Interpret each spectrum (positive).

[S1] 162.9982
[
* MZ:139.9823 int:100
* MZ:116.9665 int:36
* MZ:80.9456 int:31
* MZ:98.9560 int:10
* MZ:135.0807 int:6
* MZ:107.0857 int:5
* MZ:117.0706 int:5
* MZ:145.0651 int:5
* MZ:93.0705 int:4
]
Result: Reads as inorganic or metal-containing ion. This scan alone may not settle the call. Estimated probability 0.78. tR 256 s.

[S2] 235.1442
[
* MZ:190.1227 int:100 id:C12H16NO+ loss of CH3NO
* MZ:235.1439 int:28 id:C13H19N2O2+ (precursor)
* MZ:191.1309 int:11 id:C12H17NO+•
* MZ:189.0907 int:8
* MZ:161.0961 int:6 id:C11H13O+ loss of C2H6N2O
* MZ:175.0749 int:6
* MZ:147.0806 int:5 id:C10H11O+ loss of C3H8N2O
* MZ:119.0857 int:5 id:C9H11+
* MZ:133.1013 int:5 id:C10H13+
* MZ:189.1279 int:4
* MZ:147.1172 int:4 id:C11H15+ loss of C2H4N2O2
]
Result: C13H19N2O2+; most likely C13H18N2O2 as [M+H]+. No structure assigned. Estimated probability 0.87. tR 250 s.

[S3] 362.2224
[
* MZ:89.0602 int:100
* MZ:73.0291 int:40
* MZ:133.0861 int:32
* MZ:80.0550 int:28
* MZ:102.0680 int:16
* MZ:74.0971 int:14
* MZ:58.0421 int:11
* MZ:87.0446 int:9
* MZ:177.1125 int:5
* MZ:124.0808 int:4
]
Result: Fragments with one fitting formula: 133.0861 C6H13O3+, 89.0602 C4H9O2+, 87.0446 C4H7O2+, 74.0971 C4H12N+, 73.0291 C3H5O2+. No confident formula. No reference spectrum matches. tR 259 s.

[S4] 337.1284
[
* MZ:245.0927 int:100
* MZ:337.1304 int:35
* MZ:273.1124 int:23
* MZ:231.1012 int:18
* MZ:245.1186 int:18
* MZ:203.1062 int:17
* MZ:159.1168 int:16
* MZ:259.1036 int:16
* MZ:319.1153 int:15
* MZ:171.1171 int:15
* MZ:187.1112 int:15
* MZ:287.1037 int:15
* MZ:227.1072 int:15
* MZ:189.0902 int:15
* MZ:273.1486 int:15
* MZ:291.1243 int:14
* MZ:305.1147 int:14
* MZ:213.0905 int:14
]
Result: Composition C17H21O7+; not identified further. This scan alone may not settle the call. tR 258 s.

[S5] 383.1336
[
* MZ:74.0971 int:100
* MZ:383.1341 int:20 id:C18H23O9+ (precursor)
* MZ:215.1075 int:18 id:C14H15O2+
* MZ:189.0918 int:18 id:C12H13O2+
* MZ:109.0652 int:17 id:C7H9O+
* MZ:203.1074 int:17 id:C13H15O2+
* MZ:173.0965 int:17 id:C12H13O+
* MZ:227.1074 int:17 id:C15H15O2+
* MZ:231.1025 int:16 id:C14H15O3+
* MZ:145.1014 int:16 id:C11H13+
* MZ:245.1171 int:16 id:C15H17O3+
* MZ:159.1161 int:14
* MZ:175.0761 int:14 id:C11H11O2+
* MZ:229.1234 int:14 id:C15H17O2+
* MZ:301.1082 int:14 id:C17H17O5+ loss of CH6O4
* MZ:199.1116 int:14 id:C14H15O+
* MZ:257.1170 int:14
* MZ:259.1322 int:13
]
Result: C18H23O9+; most likely C18H22O9 as [M+H]+. No structure assigned. Estimated probability 0.76. tR 249 s.

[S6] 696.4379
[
* MZ:89.0602 int:100 id:C4H9O2+ (*CCOCCO)
* MZ:133.0861 int:41 id:C6H13O3+ (*CCOCCOCCO)
* MZ:87.0447 int:14 id:C4H7O2+
* MZ:177.1125 int:9 id:C8H17O4+ (*CCOCCOCCOCCO)
* MZ:303.3131 int:6
* MZ:303.3451 int:4
]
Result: [M+NH4]+ of C30H62O16, probably HO-PEG15-OH, OCCOCCOCCOCCOCCOCCOCCOCCOCCOCCOCCOCCOCCOCCOCCO. Likely class: Organooxygen compounds. Estimated probability 0.88. tR 252 s.
Candidates for C30H62O16 [M+NH4]+, with the chance of each: HO-PEG15-OH, OCCOCCOCCOCCOCCOCCOCCOCCOCCOCCOCCOCCOCCOCCOCCO 88%; something else 12%

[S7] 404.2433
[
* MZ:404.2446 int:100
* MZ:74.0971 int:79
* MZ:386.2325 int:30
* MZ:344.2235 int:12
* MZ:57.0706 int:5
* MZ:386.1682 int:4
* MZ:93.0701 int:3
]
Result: Precursor loses C2H4O2 to 344.2235. Fragments with one fitting formula: 74.0971 C4H12N+. No confident formula. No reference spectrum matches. tR 248 s.

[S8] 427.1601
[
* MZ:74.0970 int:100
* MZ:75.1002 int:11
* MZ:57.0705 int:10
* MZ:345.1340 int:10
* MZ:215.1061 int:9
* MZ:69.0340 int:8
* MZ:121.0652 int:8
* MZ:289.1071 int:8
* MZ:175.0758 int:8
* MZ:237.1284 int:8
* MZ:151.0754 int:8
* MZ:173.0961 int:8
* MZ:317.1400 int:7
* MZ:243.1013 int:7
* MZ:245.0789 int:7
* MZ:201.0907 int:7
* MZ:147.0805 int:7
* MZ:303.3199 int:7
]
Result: Best ion formula, uncertain: C20H27O10+. Some main peaks are unassigned, so the spectrum may be mixed. tR 248 s.

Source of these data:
Source given for the study: environmental samples
Mass spectrometer: Q Exactive HF
Preparation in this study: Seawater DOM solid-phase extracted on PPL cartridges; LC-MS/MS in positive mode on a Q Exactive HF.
Extract: PPL solid-phase extraction
Setting: ocean cast 67
Method: LC-MS/MS positive mode, Q Exactive HF
Material: seawater dissolved organic matter
Project: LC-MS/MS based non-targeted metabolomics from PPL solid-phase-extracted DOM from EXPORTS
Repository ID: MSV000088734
